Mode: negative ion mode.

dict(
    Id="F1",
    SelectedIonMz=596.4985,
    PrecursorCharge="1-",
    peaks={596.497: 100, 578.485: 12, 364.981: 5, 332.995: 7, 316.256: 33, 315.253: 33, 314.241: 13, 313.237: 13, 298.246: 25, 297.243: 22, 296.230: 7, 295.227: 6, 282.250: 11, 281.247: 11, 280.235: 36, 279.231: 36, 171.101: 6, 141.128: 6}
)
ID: Ion formula C36H67O6-; adduct and structure open. What was isolated is the M+1 isotope of that ion. Retention 12.1 min. CE 35.

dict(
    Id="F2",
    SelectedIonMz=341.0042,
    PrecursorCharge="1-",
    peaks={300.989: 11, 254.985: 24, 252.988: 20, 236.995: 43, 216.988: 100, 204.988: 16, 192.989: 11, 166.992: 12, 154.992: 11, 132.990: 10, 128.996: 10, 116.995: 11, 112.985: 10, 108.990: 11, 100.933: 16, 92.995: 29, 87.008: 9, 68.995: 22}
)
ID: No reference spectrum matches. No confident formula. Retention 12.2 min. CE 35.

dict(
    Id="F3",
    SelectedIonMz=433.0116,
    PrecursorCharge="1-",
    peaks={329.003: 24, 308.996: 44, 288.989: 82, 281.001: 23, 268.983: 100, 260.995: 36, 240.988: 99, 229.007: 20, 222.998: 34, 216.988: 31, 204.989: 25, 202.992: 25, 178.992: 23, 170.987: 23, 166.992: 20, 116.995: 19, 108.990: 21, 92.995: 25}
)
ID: Reads as metal adduct ion. Estimated probability 0.56. Retention 12.2 min. CE 35.

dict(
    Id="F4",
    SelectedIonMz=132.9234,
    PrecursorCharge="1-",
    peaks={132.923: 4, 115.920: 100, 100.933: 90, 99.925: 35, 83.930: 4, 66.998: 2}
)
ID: Reads as inorganic or metal-containing ion. Estimated probability 0.80. Retention 12.2 min. CE 35.

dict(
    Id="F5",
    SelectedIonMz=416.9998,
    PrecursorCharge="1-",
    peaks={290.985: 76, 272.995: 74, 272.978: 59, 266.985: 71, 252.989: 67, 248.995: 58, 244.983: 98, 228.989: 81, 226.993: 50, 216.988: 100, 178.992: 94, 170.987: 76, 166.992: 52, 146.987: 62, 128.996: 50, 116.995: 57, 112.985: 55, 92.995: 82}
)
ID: Reads as metal adduct ion. Estimated probability 0.62. The spectrum may be mixed. Retention 12.5 min. CE 35.

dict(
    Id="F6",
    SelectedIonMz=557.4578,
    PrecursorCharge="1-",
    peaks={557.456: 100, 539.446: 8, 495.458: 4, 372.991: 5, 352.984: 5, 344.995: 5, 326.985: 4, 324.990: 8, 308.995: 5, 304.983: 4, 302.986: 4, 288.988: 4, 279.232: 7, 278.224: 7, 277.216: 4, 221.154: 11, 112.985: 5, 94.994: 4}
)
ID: Ion formula C36H61O4-; adduct and structure open. Retention 12.6 min. CE 35.

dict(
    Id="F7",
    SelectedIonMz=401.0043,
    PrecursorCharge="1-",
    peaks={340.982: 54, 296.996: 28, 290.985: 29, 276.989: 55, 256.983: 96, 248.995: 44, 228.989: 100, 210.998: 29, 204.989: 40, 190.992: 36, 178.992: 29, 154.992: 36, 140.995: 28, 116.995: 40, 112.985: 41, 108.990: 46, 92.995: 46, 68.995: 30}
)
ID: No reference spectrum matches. No confident formula. Neutral losses: C2H4O2 to 340.982. The spectrum may be mixed. Retention 12.7 min. CE 35.

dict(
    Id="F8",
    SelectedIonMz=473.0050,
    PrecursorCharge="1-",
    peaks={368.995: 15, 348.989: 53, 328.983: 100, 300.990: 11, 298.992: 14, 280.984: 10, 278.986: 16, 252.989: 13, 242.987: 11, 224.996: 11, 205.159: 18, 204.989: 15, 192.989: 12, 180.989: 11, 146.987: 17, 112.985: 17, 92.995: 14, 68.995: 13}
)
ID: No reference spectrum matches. No confident formula. Retention 12.7 min. CE 35.

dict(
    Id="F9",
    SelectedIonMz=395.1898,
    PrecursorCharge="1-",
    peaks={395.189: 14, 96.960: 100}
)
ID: [M-H]- of C21H32O5S, probably pregnenolone sulfate, CC(=O)C1CCC2C3CC=C4CC(OS(=O)(=O)O)CCC4(C)C3CCC12C. Likely class: Steroids and steroid derivatives. Estimated probability 0.75. The spectrum may be mixed. Retention 12.8 min. CE 35.
Fragment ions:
  395.189 = precursor
  96.960 = HO4S- hydrogen sulfate
Candidates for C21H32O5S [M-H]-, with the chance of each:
  pregnenolone sulfate, CC(=O)C1CCC2C3CC=C4CC(OS(=O)(=O)O)CCC4(C)C3CCC12C, p=0.75
  other, p=0.25

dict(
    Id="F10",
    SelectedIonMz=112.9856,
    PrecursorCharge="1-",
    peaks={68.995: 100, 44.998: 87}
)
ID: [M-H]- of C2HF3O2, probably Trifluoroacetic acid, O=C(O)C(F)(F)F. Likely class: Carboxylic acids and derivatives. Estimated probability 0.81. Retention 12.9 min. CE 35.
Fragment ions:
  68.995 = CF3-
Candidates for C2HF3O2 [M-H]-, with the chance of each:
  Trifluoroacetic acid, O=C(O)C(F)(F)F, p=0.81
  other, p=0.19

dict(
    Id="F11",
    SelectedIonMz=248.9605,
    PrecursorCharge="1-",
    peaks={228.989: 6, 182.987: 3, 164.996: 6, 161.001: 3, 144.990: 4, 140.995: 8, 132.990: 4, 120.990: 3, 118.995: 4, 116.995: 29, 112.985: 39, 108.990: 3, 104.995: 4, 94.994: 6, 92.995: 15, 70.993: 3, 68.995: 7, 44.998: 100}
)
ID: Reads as salt cluster ion (C4O4F6Na-). Estimated probability 0.95. The spectrum may be mixed. Retention 13.0 min. CE 35.

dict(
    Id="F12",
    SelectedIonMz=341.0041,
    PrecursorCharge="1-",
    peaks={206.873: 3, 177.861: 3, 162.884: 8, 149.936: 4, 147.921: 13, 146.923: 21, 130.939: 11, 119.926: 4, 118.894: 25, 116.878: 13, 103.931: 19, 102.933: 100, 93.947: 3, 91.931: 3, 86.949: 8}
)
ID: Reads as inorganic or metal-containing ion. Estimated probability 0.80. The spectrum may be mixed. Retention 13.0 min. CE 35.

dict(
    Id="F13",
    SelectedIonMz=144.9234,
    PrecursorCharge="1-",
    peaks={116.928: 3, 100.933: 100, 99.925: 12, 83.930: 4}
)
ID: Reads as inorganic or metal-containing ion. Estimated probability 0.80. Retention 13.0 min. CE 35.

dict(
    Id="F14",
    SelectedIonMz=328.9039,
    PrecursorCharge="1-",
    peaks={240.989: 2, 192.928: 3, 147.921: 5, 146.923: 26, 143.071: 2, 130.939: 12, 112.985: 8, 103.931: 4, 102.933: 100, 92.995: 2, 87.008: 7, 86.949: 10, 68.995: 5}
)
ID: Reads as inorganic or metal-containing ion. Estimated probability 0.80. Retention 13.0 min. CE 35.

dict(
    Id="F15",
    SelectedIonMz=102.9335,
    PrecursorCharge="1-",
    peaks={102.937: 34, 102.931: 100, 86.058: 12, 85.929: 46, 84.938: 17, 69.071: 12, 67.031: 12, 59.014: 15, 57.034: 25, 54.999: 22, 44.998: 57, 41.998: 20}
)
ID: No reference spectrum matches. No confident formula. Retention 13.0 min. CE 35.

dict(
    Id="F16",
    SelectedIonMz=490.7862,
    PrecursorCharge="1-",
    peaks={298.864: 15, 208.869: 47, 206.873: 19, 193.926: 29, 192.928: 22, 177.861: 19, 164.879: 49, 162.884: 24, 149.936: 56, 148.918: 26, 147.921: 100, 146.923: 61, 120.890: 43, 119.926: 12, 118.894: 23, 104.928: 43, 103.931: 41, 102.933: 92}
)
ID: Reads as inorganic or metal-containing ion. Estimated probability 0.80. Retention 13.0 min. CE 35.

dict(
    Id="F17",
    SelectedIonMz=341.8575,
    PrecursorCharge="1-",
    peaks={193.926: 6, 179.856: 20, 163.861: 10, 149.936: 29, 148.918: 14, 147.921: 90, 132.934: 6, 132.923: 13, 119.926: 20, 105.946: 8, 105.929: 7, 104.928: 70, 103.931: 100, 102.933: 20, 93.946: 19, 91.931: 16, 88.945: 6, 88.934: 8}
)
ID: Reads as inorganic or metal-containing ion. Estimated probability 0.80. Retention 13.0 min. CE 35.

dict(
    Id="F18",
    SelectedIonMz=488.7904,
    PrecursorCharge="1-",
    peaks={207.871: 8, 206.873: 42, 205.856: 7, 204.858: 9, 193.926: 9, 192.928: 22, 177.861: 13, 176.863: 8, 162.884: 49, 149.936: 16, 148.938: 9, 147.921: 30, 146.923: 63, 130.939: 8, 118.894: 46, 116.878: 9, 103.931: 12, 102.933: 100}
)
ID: Reads as inorganic or metal-containing ion. Estimated probability 0.80. Retention 13.0 min. CE 35.

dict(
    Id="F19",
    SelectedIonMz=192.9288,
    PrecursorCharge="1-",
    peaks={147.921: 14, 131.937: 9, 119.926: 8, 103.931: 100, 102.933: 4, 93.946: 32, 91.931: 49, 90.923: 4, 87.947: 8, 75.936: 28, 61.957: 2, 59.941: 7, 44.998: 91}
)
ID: Reads as inorganic or metal-containing ion. Estimated probability 0.80. Retention 13.0 min. CE 35.

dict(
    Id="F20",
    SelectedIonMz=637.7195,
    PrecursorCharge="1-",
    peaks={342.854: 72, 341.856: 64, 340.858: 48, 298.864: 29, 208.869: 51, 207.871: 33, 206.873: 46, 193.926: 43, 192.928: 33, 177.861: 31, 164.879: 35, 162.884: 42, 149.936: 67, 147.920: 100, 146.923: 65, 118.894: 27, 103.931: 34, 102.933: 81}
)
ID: Reads as inorganic or metal-containing ion. Estimated probability 0.80. Retention 13.0 min. CE 35.

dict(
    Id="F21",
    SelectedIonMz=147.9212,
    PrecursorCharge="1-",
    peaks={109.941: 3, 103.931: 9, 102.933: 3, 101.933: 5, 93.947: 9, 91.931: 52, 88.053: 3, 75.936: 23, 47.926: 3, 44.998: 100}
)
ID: Reads as inorganic or metal-containing ion. Estimated probability 0.80. Retention 13.0 min. CE 35.

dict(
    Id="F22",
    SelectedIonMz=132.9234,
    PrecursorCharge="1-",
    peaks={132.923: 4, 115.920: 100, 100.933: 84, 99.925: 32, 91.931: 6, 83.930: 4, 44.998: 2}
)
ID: Reads as inorganic or metal-containing ion. Estimated probability 0.80. Retention 13.0 min. CE 35.

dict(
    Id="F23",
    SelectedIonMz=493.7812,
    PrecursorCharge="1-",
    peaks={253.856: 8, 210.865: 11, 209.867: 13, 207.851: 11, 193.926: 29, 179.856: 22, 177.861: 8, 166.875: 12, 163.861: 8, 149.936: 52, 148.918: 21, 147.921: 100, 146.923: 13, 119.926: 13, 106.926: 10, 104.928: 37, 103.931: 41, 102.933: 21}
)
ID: Reads as inorganic or metal-containing ion. Estimated probability 0.80. Retention 13.0 min. CE 35.

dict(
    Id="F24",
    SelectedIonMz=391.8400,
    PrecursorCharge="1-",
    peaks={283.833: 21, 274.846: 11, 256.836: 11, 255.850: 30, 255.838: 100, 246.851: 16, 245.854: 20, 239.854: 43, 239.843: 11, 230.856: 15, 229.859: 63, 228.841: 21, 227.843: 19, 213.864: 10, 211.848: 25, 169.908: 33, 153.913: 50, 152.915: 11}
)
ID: Reads as inorganic or metal-containing ion. Estimated probability 0.80. Retention 13.0 min. CE 35.

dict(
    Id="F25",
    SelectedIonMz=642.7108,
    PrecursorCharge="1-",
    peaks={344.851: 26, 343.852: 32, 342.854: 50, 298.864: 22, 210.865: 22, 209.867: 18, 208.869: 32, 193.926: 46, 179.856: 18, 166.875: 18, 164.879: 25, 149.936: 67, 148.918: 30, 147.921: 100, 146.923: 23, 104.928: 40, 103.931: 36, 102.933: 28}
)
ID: Reads as inorganic or metal-containing ion. Estimated probability 0.80. Retention 13.0 min. CE 35.

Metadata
Species: Homo sapiens
Instrument: Thermo Orbitrap Fusion Lumos Tribrid
Study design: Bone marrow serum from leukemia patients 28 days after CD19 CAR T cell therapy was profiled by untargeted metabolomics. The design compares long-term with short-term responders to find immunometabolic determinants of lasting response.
Sample metadata: time: day 28 after CAR T infusion; material: bone marrow serum; clinical group: leukemia, long-term responder to CD19 CAR T therapy; treatment: CD19 CAR T cell therapy; method: reversed-phase negative
Title: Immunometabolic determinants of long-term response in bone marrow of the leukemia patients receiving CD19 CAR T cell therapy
